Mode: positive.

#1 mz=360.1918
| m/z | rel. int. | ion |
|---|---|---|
| 70.0655 | 100 | C4H8N+ |
| 72.0811 | 58 | C4H10N+ |
| 84.0445 | 6 | C4H6NO+ |
| 86.0966 | 84 | C5H12N+ |
| 102.0551 | 13 | C4H8NO2+ |
| 116.0707 | 23 | C5H10NO2+ |
| 118.0864 | 5 | C5H12NO2+ |
| 120.0809 | 13 | C8H10N+ |
| 132.1021 | 7 | C6H14NO2+ |
| 169.1337 | 8 | C9H17N2O+ |
| 183.1134 | 12 | C9H15N2O2+ |
| 183.1494 | 40 | C10H19N2O+ |
| 197.1288 | 9 | C10H17N2O2+ |
| 201.1236 | 34 | C9H17N2O3+ |
| 211.1443 | 15 | C11H19N2O2+ |
| 213.1237 | 19 | C10H17N2O3+ |
| 215.1393 | 29 | C10H19N2O3+ |
| 217.1346 | 28 | C13H17N2O+ |
| 229.1186 | 41 | C10H17N2O4+ |
| 243.1341 | 39 | C11H19N2O4+ |
| 245.1290 | 15 | C14H17N2O2+ |
| 247.1093 | 8 | C13H15N2O3+ |
| 263.1412 | 4 |  |
| 360.1939 | 7 | C19H26N3O4+ (precursor) |
Interpretation: [M+H]+ of C19H25N3O4; probably Phe-Pro-Pro, NC(Cc1ccccc1)C(=O)N1CCCC1C(=O)N1CCCC1C(=O)O or a near isomer. This scan alone may not settle the call. (p = 0.70). RT = 2.2 min.
Ranked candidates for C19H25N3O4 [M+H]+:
  Phe-Pro-Pro, NC(Cc1ccccc1)C(=O)N1CCCC1C(=O)N1CCCC1C(=O)O: 70%
  other: 30%

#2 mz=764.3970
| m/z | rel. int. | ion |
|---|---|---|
| 54.9924 | 6 |  |
| 59.9922 | 5 |  |
| 68.9505 | 6 |  |
| 70.0655 | 100 | C4H8N+ |
| 86.0605 | 13 | C4H8NO+ |
| 127.0867 | 76 | C6H11N2O+ |
| 155.0819 | 34 | C7H11N2O2+ |
| 169.1341 | 17 | C9H17N2O+ |
| 171.0772 | 11 | C7H11N2O3+ |
| 181.8622 | 6 |  |
| 187.1087 | 12 | C8H15N2O3+ |
| 244.1303 | 11 |  |
| 268.1327 | 8 | C17H18NO2+ |
| 601.6125 | 7 |  |
Interpretation: Tentative composition C34H54N9O11+. (p = 0.58). RT = 2.2 min

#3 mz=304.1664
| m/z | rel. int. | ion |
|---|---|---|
| 72.0811 | 43 | C4H10N+ |
| 86.0966 | 8 | C5H12N+ |
| 116.0708 | 7 | C5H10NO2+ |
| 130.0652 | 16 | C9H8N+ |
| 132.0809 | 27 | C9H10N+ |
| 144.0809 | 39 | C10H10N+ |
| 159.0918 | 100 | C10H11N2+ |
| 170.0601 | 21 | C11H8NO+ |
| 188.0707 | 33 | C11H10NO2+ |
| 205.0974 | 21 | C11H13N2O2+ (C5H9NO lost) |
| 259.1446 | 7 | C15H19N2O2+ (CH3NO lost) |
| 287.1392 | 62 | C16H19N2O3+ (NH3 lost) |
| 304.1662 | 13 | C16H22N3O3+ (precursor) |
Interpretation: [M+H]+ of C16H21N3O3; probably Val-trp, CC(C)C(N)C(=O)NC(Cc1c[nH]c2ccccc12)C(=O)O or a near isomer. (p = 0.74). RT = 2.7 min.
Ranked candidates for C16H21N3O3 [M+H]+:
  Val-trp, CC(C)C(N)C(=O)NC(Cc1c[nH]c2ccccc12)C(=O)O: 74%
  tryptophylvaline, CC(C)C(NC(=O)C(N)Cc1c[nH]c2ccccc12)C(=O)O: 4%
  2-(2-aminopentanoylamino)-3-(1H-indol-3-yl)propanoic acid, CCCC(N)C(=O)NC(Cc1c[nH]c2ccccc12)C(=O)O: 3%
  other: 19%

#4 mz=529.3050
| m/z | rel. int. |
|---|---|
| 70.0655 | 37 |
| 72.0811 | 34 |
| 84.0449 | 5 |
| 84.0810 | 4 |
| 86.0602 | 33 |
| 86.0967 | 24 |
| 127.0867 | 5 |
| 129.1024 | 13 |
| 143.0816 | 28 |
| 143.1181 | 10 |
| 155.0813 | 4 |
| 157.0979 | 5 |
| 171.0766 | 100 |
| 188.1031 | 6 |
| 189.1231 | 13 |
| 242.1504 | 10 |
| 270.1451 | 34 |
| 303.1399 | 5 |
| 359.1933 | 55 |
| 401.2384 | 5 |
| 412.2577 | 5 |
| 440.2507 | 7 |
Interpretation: By mass alone: 171.0766 C7H11N2O3+, 143.1181 C7H15N2O+, 143.0816 C6H11N2O2+, 129.1024 C6H13N2O+, 86.0967 C5H12N+, 86.0602 C4H8NO+, 72.0811 C4H10N+, 70.0655 C4H8N+. Often a marker: 86.0967 (leucine or isoleucine immonium), 70.0655 (proline immonium); isomers are possible. No formula scored well. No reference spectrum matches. RT = 2.9 min

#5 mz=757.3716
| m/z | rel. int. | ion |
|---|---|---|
| 70.0655 | 100 | C4H8N+ |
| 86.0970 | 10 | C5H12N+ |
| 98.0598 | 5 | C5H8NO+ |
| 116.0711 | 6 | C5H10NO2+ |
| 157.0974 | 70 | C7H13N2O2+ |
| 185.0924 | 23 | C8H13N2O3+ |
| 199.1083 | 9 | C9H15N2O3+ |
| 227.1032 | 18 |  |
| 282.1459 | 7 |  |
| 411.1900 | 5 |  |
| 659.3052 | 4 | C31H43N6O10+ (CH10N2O3 lost) |
| 718.8262 | 4 |  |
Interpretation: Ion C32H53N8O13+, likely [M+H]+ of C32H52N8O13; structure open. (p = 0.75). RT = 2.9 min

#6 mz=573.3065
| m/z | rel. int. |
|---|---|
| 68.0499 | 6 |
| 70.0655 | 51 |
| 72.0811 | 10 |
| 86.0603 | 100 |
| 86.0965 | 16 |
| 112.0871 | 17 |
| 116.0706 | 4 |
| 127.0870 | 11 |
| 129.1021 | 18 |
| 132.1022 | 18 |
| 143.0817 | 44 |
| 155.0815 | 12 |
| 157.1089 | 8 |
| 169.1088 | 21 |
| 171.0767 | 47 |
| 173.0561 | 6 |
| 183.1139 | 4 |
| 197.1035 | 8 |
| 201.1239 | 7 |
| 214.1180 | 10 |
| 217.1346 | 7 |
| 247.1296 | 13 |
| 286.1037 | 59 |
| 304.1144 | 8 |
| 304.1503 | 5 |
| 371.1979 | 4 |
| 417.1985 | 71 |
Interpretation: By mass alone: 171.0767 C7H11N2O3+, 143.0817 C6H11N2O2+, 132.1022 C6H14NO2+, 127.0870 C6H11N2O+, 112.0871 C5H10N3+, 86.0965 C5H12N+, 86.0603 C4H8NO+, 72.0811 C4H10N+, 70.0655 C4H8N+, 68.0499 C4H6N+. Often a marker: 86.0965 (leucine or isoleucine immonium), 70.0655 (proline immonium); isomers are possible. No formula scored well. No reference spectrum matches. RT = 3.0 min

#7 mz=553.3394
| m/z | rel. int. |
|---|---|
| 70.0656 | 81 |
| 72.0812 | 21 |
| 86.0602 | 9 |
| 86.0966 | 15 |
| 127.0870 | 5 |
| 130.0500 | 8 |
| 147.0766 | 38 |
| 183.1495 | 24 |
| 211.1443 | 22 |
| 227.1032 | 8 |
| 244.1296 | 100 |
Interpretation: By mass alone: 147.0766 C5H11N2O3+, 130.0500 C5H8NO3+, 127.0870 C6H11N2O+, 86.0966 C5H12N+, 86.0602 C4H8NO+, 72.0812 C4H10N+, 70.0656 C4H8N+. Often a marker: 86.0966 (leucine or isoleucine immonium), 70.0656 (proline immonium); isomers are possible. Tentative formulas, best first: C31H45N4O5+ (100% of fragment height). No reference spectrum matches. RT = 3.1 min

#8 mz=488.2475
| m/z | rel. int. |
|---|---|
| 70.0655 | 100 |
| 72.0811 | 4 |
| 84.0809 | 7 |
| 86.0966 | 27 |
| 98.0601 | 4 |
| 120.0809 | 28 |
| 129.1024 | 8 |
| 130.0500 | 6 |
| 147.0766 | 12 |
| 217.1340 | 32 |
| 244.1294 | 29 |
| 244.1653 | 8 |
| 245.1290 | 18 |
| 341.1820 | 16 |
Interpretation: By mass alone: 147.0766 C5H11N2O3+, 130.0500 C5H8NO3+, 129.1024 C6H13N2O+, 120.0809 C8H10N+, 86.0966 C5H12N+, 84.0809 C5H10N+, 70.0655 C4H8N+. Often a marker: 120.0809 (phenylalanine immonium), 86.0966 (leucine or isoleucine immonium), 70.0655 (proline immonium); isomers are possible. No formula scored well. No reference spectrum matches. RT = 3.2 min

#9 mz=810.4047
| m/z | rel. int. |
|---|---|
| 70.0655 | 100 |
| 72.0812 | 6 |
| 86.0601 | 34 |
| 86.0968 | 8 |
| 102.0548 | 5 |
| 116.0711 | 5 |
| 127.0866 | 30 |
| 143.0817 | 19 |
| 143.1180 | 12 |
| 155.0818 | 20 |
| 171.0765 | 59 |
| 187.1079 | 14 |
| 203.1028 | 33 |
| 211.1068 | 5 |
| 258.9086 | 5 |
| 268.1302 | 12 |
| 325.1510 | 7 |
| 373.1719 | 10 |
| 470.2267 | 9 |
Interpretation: By mass alone: 171.0765 C7H11N2O3+, 155.0818 C7H11N2O2+, 143.1180 C7H15N2O+, 143.0817 C6H11N2O2+, 116.0711 C5H10NO2+, 102.0548 C4H8NO2+, 86.0968 C5H12N+, 86.0601 C4H8NO+, 72.0812 C4H10N+, 70.0655 C4H8N+. Often a marker: 70.0655 (proline immonium); isomers are possible. No formula scored well. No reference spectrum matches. RT = 3.2 min

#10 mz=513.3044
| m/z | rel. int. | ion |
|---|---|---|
| 70.0655 | 71 | C4H8N+ |
| 72.0812 | 43 | C4H10N+ |
| 86.0966 | 11 | C5H12N+ |
| 141.0659 | 4 | C6H9N2O2+ |
| 155.0816 | 5 | C7H11N2O2+ |
| 158.0926 | 20 | C6H12N3O2+ |
| 183.1494 | 5 | C10H19N2O+ |
| 186.0874 | 19 | C7H12N3O3+ |
| 226.1188 | 10 | C10H16N3O3+ |
| 229.1550 | 100 | C11H21N2O3+ |
| 267.1458 | 5 | C12H19N4O3+ |
| 268.1294 | 5 | C12H18N3O4+ |
| 285.1560 | 26 | C12H21N4O4+ |
Interpretation: Tentative composition C23H41N6O7+. (p = 0.59). RT = 3.7 min

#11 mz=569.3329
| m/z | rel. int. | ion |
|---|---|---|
| 70.0655 | 100 | C4H8N+ |
| 72.0812 | 8 | C4H10N+ |
| 84.0448 | 4 | C4H6NO+ |
| 84.0811 | 7 | C5H10N+ |
| 86.0602 | 17 | C4H8NO+ |
| 86.0967 | 30 | C5H12N+ |
| 101.0711 | 7 | C4H9N2O+ |
| 110.0714 | 4 | C5H8N3+ |
| 120.0811 | 4 | C8H10N+ |
| 127.0868 | 38 | C6H11N2O+ |
| 129.1024 | 7 | C6H13N2O+ |
| 143.0817 | 12 | C6H11N2O2+ |
| 143.1180 | 6 | C7H15N2O+ |
| 155.0817 | 22 | C7H11N2O2+ |
| 171.0767 | 26 | C7H11N2O3+ |
| 183.1499 | 6 | C10H19N2O+ |
| 229.1552 | 83 | C11H21N2O3+ |
| 268.1306 | 4 |  |
| 286.1764 | 6 | C13H24N3O4+ |
| 399.2247 | 43 | C18H31N4O6+ |
Interpretation: Tentative composition C26H45N6O8+. This scan alone may not settle the call. (p = 0.66). RT = 4.2 min

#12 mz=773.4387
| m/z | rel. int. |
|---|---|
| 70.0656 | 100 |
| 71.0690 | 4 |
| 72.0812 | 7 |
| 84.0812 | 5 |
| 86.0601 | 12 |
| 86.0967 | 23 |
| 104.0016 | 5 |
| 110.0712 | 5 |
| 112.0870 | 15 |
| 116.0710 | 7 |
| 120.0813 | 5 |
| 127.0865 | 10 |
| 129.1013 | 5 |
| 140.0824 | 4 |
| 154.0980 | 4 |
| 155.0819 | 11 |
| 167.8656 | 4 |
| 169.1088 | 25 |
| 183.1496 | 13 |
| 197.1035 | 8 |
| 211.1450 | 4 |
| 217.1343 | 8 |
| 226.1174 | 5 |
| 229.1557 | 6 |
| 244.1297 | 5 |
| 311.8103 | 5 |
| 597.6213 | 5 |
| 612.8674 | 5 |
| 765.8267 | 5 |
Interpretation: By mass alone: 155.0819 C7H11N2O2+, 120.0813 C8H10N+, 116.0710 C5H10NO2+, 112.0870 C5H10N3+, 110.0712 C5H8N3+, 86.0967 C5H12N+, 86.0601 C4H8NO+, 72.0812 C4H10N+, 70.0656 C4H8N+. Often a marker: 86.0967 (leucine or isoleucine immonium), 70.0656 (proline immonium); isomers are possible. No formula scored well. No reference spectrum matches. RT = 4.3 min

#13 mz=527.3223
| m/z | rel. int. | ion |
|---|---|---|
| 70.0655 | 97 | C4H8N+ |
| 72.0811 | 4 | C4H10N+ |
| 86.0966 | 55 | C5H12N+ |
| 127.0866 | 15 | C6H11N2O+ |
| 143.1181 | 10 | C7H15N2O+ |
| 155.0817 | 91 | C7H11N2O2+ |
| 157.1337 | 11 | C8H17N2O+ |
| 171.1130 | 8 | C8H15N2O2+ |
| 189.1234 | 15 | C8H17N2O3+ |
| 240.1705 | 9 | C12H22N3O2+ |
| 246.1447 | 5 | C10H20N3O4+ |
| 268.1658 | 29 | C13H22N3O3+ |
| 343.1981 | 100 | C15H27N4O5+ |
Interpretation: Ion C24H43N6O7+, likely [M+H]+ of C24H42N6O7; structure open. Class: Polypeptides. (p = 0.84). RT = 4.3 min

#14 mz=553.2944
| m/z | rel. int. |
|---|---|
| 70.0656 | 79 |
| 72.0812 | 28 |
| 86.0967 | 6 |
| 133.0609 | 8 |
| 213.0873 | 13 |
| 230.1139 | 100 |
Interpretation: By mass alone: 86.0967 C5H12N+, 72.0812 C4H10N+, 70.0656 C4H8N+. Often a marker: 70.0656 (proline immonium); isomers are possible. Tentative formulas, best first: C28H45N2O7S+ (95% of fragment height). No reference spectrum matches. RT = 4.4 min

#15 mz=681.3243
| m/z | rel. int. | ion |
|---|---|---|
| 70.0655 | 100 | C4H8N+ |
| 72.0812 | 14 | C4H10N+ |
| 84.0445 | 7 | C4H6NO+ |
| 84.0810 | 14 | C5H10N+ |
| 86.0602 | 6 | C4H8NO+ |
| 86.0967 | 21 | C5H12N+ |
| 91.8886 | 9 |  |
| 110.0715 | 12 | C5H8N3+ |
| 116.0708 | 34 | C5H10NO2+ |
| 120.0811 | 11 | C8H10N+ |
| 127.0868 | 8 | C6H11N2O+ |
| 129.1024 | 11 | C6H13N2O+ |
| 136.0759 | 7 | C8H10NO+ |
| 169.1327 | 5 |  |
| 227.1020 | 7 |  |
| 229.1543 | 8 | C11H21N2O3+ |
| 237.0051 | 4 |  |
| 326.2078 | 8 |  |
| 362.1972 | 5 |  |
| 409.2213 | 6 |  |
Interpretation: [M+Na]+ of C32H46N6O9; a weak lead is CC(NC(=O)C(N)C(C)C)C(=O)N1CCCC1C(=O)NC(Cc1ccccc1)C(=O)N1CCCC1C(=O)NC(CCC(=O)O)C(=O)O or something close to it. Class: Carboxylic acids and derivatives. This ion alone may not settle the call. (p = 0.67). RT = 4.5 min

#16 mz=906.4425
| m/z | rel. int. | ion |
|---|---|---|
| 56.0500 | 8 | C3H6N+ |
| 70.0655 | 96 | C4H8N+ |
| 72.0812 | 7 | C4H10N+ |
| 84.0448 | 12 | C4H6NO+ |
| 86.0603 | 9 | C4H8NO+ |
| 86.0967 | 7 | C5H12N+ |
| 98.0604 | 7 | C5H8NO+ |
| 101.0710 | 12 | C4H9N2O+ |
| 104.0529 | 20 | C4H10NS+ |
| 106.0492 | 5 | C3H8NO3+ |
| 115.0866 | 8 | C5H11N2O+ |
| 120.0810 | 14 | C8H10N+ |
| 126.0552 | 7 | C6H8NO2+ |
| 129.1027 | 5 | C6H13N2O+ |
| 155.0802 | 5 |  |
| 171.0759 | 7 | C7H11N2O3+ |
| 173.1286 | 74 | C8H17N2O2+ |
| 181.0975 | 19 |  |
| 195.1133 | 12 |  |
| 201.1238 | 68 | C9H17N2O3+ |
| 216.0990 | 18 |  |
| 217.0821 | 13 |  |
| 217.1328 | 12 |  |
| 226.1191 | 34 |  |
| 234.1083 | 7 | C8H16N3O5+ |
| 245.1290 | 8 |  |
| 251.1226 | 10 |  |
| 280.1653 | 5 |  |
| 305.1627 | 6 |  |
| 323.1715 | 9 |  |
| 331.1609 | 35 |  |
| 332.1648 | 11 |  |
| 428.2148 | 100 |  |
| 431.1410 | 5 |  |
| 440.1124 | 5 |  |
| 751.1510 | 5 |  |
Interpretation: Tentative composition C41H64N9O12S+. This scan alone may not settle the call. (p = 0.73). RT = 4.5 min.
Ranked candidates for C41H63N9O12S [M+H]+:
  CSCCC(NC(=O)C(NC(=O)C(N)C(C)O)C(C)C)C(=O)NC(Cc1ccccc1)C(=O)N1CCCC1C(=O)N1CCCC1C(=O)NC(CCC(N)=O)C(=O)NC(CO)C(=O)O (in silico): 11%
  other: 89%

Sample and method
Source: Bacteroides thetaiotaomicron
MS platform: Q Exactive
Preparation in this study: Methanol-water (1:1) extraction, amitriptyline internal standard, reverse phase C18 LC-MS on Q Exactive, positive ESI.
Sample metadata: setting: anaerobic; strain: VPI-5482; medium: diluted BHI; extract: methanol-water (1:1); material: culture supernatant; method: C18 reverse phase, positive ESI, Q Exactive; dose: 100 uL; time: 0 h; treatment: none (BHI only)
Project: Bacteroides thetaiotaomicron
Accession: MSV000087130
